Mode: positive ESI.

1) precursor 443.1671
- DOMINANT [> 50 %]: 233.078 [C11H14NaO4+]
- INTERMEDIATE [15–50 %]: 234.079
- MINOR [≤ 15 %]: 86.072	132.101	149.100	216.089	219.136 [C12H20NaO2+]	233.121	235.082	235.129	286.036	291.118	391.252	393.220	409.219	426.651	441.210	441.246
What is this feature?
Best ion formula, uncertain: C22H28NaO8+. This scan alone may not settle the call. Estimated probability 0.77. Eluted at 3.9 min.

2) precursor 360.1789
- DOMINANT [> 50 %]: 163.075 [C10H11O2+ (C8H16NNaO3 lost)]
- INTERMEDIATE [15–50 %]: 105.034 [C7H5O+]
- MINOR [≤ 15 %]: 111.045 [C6H7O2+]	124.993	138.060	141.091 [C8H13O2+]	164.079	169.089	173.024	175.122	181.083 [C8H14NaO3+ (C10H13NO2 lost)]	187.155	216.987	290.182	301.178 [C17H26NaO3+ (CHNO2 lost)]	323.183 [C18H27O5+ (NNa lost)]	325.192	326.211
Annotation?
Best ion formula, uncertain: C18H27NNaO5+. Estimated probability 0.57. Eluted at 3.9 min.

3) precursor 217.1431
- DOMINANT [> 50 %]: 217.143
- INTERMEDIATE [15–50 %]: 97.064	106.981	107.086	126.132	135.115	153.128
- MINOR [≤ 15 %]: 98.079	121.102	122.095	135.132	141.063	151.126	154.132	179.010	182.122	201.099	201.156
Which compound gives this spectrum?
Best ion formula, uncertain: C11H21O4+. Eluted at 4.0 min.

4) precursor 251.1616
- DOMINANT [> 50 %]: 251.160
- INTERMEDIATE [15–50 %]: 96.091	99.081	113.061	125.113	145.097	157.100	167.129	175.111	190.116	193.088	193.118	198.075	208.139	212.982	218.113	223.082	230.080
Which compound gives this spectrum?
By mass alone: 99.081 C6H11O+. Eluted at 3.9 min.

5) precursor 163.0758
- DOMINANT [> 50 %]: 105.033 [C7H5O+ (C3H6O lost)]	163.076 [C10H11O2+ precursor]
- MINOR [≤ 15 %]: 91.053	93.982	94.927	101.905	102.120	104.955	105.968	106.037	114.145	116.052	131.046	135.965	137.870	158.053
Annotation?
Ion formula C10H11O2+; adduct and structure open. This scan alone may not settle the call. Estimated probability 0.98. Eluted at 4.0 min.
Chance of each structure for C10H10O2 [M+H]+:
Allyl benzoate, C=CCOC(=O)c1ccccc1, p=26%
Benzoylacetone, CC(=O)CC(=O)c1ccccc1, p=16%
cyclopropyl benzoate, O=C(OC1CC1)c1ccccc1, p=5%
2-(oxiran-2-yl)-1-phenylethanone, O=C(CC1CO1)c1ccccc1, p=3%
something else, p=50%

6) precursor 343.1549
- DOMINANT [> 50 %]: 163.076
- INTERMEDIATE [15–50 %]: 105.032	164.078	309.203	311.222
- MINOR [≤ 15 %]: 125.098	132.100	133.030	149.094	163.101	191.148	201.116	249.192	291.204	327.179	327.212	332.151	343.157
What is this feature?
Tentatively Di(propylene glycol) dibenzoate, CC(COCC(C)OC(=O)c1ccccc1)OC(=O)c1ccccc1 or a related isomer (C20H22O5, [M+H]+). Much of the strong signal is not assigned to this ion. Eluted at 4.0 min.

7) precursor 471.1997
- DOMINANT [> 50 %]: 233.079	261.111
- INTERMEDIATE [15–50 %]: 262.113
- MINOR [≤ 15 %]: 132.106	158.101	170.954	173.136	178.123	227.117	227.138	234.081	235.084	235.128	259.085	263.109 [C9H20NaO7+]	275.148	285.133	349.167
Identity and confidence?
Ion C24H32NaO8+, likely [M+Na]+ of C24H32O8; structure open. Estimated probability 0.78. Eluted at 4.0 min.

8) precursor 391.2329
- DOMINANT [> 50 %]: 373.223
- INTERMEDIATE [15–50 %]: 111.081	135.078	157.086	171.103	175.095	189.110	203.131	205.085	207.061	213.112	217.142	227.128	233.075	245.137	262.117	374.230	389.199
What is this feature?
Ion formula C19H35O8+; adduct and structure open. This scan alone may not settle the call. Much of the strong signal is not assigned to this ion. Eluted at 4.0 min.

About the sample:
Organism: Homo sapiens
MS platform: maXis
Preparation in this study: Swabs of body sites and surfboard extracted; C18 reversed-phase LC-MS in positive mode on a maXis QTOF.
Sample metadata: material: surfboard surface swab; method: C18 reversed phase, positive mode, maXis
Title: Surferbiome Ireland
Keywords: surfer, american gut
